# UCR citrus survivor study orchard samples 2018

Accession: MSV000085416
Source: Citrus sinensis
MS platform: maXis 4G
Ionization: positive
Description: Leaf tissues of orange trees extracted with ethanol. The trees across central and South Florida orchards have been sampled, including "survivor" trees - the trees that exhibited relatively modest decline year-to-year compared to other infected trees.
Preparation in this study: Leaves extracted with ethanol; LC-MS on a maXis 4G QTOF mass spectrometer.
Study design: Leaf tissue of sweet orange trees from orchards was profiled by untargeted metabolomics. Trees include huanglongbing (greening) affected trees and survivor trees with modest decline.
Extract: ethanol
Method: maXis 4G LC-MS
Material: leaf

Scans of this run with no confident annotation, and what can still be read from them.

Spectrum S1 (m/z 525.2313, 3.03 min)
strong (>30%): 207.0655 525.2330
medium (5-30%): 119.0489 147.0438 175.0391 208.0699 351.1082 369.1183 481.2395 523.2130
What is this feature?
Likely formula C24H38O11 ([M+Na]+, ion C24H38NaO11+).
Peaks: 119.0489 C8H7O+; 147.0438 C9H7O2+; 175.0391 C10H7O3+; 207.0655 C11H11O4+; 369.1183 C17H21O9+; 481.2395 C23H38NaO9+ (loss of CO2); 525.2330 C24H38NaO11+ (precursor)

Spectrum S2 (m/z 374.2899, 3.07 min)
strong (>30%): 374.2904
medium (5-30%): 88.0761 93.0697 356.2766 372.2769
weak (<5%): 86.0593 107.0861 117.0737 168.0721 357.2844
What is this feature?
Ion formula probably C20H40NO5+.

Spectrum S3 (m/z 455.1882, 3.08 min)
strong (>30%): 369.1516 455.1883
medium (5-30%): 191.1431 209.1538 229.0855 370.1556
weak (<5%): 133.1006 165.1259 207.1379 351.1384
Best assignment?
Likely formula C20H32O10 ([M+Na]+, ion C20H32NaO10+).
Peaks: 133.1006 C10H13+; 165.1259 C9H18NaO+; 191.1431 C13H19O+; 207.1379 C13H19O2+; 209.1538 C13H21O2+; 229.0855 C14H13O3+; 369.1516 C16H26NaO8+ (loss of C4H6O2); 455.1883 C20H32NaO10+ (precursor)

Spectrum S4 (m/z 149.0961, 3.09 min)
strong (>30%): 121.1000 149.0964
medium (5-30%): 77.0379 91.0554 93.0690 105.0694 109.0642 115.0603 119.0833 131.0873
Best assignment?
Ion formula C10H13O+; adduct and structure open.

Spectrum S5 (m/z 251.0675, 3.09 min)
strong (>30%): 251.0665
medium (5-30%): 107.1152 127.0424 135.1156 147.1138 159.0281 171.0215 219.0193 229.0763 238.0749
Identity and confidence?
Ion formula probably C14H12NaO3+. Possibly formed in the source.

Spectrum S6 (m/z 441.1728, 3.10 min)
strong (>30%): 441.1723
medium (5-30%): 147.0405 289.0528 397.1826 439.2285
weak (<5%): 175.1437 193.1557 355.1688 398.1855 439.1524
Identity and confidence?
Ion formula probably C19H30NaO10+.
Peaks: 193.1557 C11H22NaO+; 289.0528 C9H14NaO9+; 397.1826 C18H30NaO8+ (loss of CO2); 441.1723 C19H30NaO10+ (precursor)

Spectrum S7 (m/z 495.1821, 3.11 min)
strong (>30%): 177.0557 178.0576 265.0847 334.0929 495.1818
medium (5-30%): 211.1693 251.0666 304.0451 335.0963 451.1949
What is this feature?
Ion formula probably C22H32NaO11+. A better scan would help confirm this.
Peaks: 177.0557 C10H9O3+; 211.1693 C13H23O2+; 451.1949 C21H32NaO9+ (loss of CO2); 495.1818 C22H32NaO11+ (precursor)

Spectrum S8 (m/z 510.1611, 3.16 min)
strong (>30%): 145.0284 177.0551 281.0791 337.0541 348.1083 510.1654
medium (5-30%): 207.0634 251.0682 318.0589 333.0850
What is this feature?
Likely formula C23H27NO12 ([M+H]+, ion C23H28NO12+).
Peaks: 145.0284 C9H5O2+; 177.0551 C10H9O3+; 318.0589 C12H14O10+•; 333.0850 C16H15NO7+•; 337.0541 C15H13O9+; 348.1083 C17H18NO7+; 510.1654 C23H28NO12+ (precursor)

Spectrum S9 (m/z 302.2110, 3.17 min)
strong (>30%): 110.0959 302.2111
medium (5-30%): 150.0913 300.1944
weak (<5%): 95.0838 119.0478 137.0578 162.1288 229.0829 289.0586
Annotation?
Ion formula probably C19H28NO2+.
Peaks: 110.0959 C7H12N+; 150.0913 C9H12NO+; 302.2111 C19H28NO2+ (precursor)

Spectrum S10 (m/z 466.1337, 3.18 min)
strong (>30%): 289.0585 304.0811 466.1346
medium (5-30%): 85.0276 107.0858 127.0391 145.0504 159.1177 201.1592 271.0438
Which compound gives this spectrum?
Ion formula probably C21H24NO11+.
Candidates for C21H23NO11 [M+H]+, with the chance of each: O=C(CCc1ccc([N+](=O)[O-])cc1)c1c(O)cc(O)cc1OC1OC(CO)C(O)C(O)C1O 0.14; none of these 0.86
Peaks: 85.0276 C4H5O2+; 107.0858 C8H11+; 127.0391 C6H7O3+; 145.0504 C6H9O4+; 159.1177 C12H15+; 271.0438 C11H11O8+; 289.0585 C14H11NO6+•; 304.0811 C15H14NO6+; 466.1346 C21H24NO11+ (precursor)

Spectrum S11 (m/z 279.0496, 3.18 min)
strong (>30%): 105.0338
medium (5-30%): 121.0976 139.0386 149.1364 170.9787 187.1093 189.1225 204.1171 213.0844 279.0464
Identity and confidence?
Likely formula C13H10O7 ([M+H]+, ion C13H11O7+). A better scan would help confirm this.
Peaks: 105.0338 C7H5O+; 139.0386 C7H7O3+

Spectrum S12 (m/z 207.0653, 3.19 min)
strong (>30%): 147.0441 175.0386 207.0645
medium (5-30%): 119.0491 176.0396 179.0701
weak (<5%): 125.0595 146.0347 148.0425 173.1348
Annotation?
Tentatively Sinapic acid, COc1cc(C=CC(=O)O)cc(OC)c1O (C11H12O5, [M+H-H2O]+). A better scan would help confirm this.
Candidates for C11H12O5 [M+H-H2O]+, with the chance of each: Sinapic acid, COc1cc(C=CC(=O)O)cc(OC)c1O 0.55; none of these 0.45
Peaks: 119.0491 C8H7O+ (loss of C3H4O3); 125.0595 C7H9O2+ (loss of C4H2O2); 147.0441 C9H7O2+ (loss of C2H4O2); 175.0386 C10H7O3+ (loss of CH4O); 179.0701 C10H11O3+ (loss of CO); 207.0645 C11H11O4+ (precursor)

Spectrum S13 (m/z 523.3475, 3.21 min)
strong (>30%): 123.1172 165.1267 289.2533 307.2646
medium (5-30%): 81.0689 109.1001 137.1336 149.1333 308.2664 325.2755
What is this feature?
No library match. No confident formula. By mass alone: 149.1333 C11H17+, 123.1172 C9H15+.

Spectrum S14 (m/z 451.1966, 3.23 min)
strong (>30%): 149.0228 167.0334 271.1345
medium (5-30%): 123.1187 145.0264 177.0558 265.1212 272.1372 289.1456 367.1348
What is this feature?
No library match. No confident formula. Precursor loses C6H12O6 to 271.1345.

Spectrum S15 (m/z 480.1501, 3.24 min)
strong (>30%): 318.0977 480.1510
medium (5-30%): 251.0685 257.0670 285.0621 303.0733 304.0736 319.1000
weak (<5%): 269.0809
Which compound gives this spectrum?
Likely formula C22H25NO11 ([M+H]+, ion C22H26NO11+).
Peaks: 257.0670 C11H13O7+; 269.0809 C16H13O4+; 285.0621 C12H13O8+; 303.0733 C15H13NO6+•; 318.0977 C16H16NO6+; 480.1510 C22H26NO11+ (precursor)
